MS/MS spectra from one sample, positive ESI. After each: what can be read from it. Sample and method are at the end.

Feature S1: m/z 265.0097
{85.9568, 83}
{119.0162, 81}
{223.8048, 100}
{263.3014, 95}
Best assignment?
Tentative composition C13H6NaO5+. Another ion of the same compound would help confirm this. Much of the strong signal is not assigned to this ion. It comes off at 10.2 min. CE 35.

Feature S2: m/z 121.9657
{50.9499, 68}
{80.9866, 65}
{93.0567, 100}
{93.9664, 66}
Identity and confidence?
Likely inorganic or metal-containing ion. It comes off at 10.3 min. CE 35.

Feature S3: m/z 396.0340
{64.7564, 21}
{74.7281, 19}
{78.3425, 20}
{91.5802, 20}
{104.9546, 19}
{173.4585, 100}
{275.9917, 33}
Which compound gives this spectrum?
Likely inorganic or metal-containing ion. This scan alone may not settle the call. It comes off at 11.3 min. CE 35.

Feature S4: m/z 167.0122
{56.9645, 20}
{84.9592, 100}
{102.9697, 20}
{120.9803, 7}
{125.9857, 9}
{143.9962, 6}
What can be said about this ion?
Likely inorganic or metal-containing ion. It comes off at 12.8 min. CE 35.

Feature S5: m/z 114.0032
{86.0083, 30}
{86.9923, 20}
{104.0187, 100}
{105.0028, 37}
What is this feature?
Reads as magnesium adduct ion (MgC2H4NO3+). It comes off at 12.9 min. CE 35.

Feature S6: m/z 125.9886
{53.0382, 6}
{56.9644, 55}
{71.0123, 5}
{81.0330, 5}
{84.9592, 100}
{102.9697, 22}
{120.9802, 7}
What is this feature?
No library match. Formula: undetermined. It comes off at 14.2 min. CE 35.

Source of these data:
Source: Homo sapiens
Mass spectrometer: Obitrap ID-X Tribrid
This injection: clinical group: deceased body donor; method: HILIC, positive ESI, metabolomics; decomposition stage: Skeletonised; time: 219 days post-mortem; material: tibial bone
Data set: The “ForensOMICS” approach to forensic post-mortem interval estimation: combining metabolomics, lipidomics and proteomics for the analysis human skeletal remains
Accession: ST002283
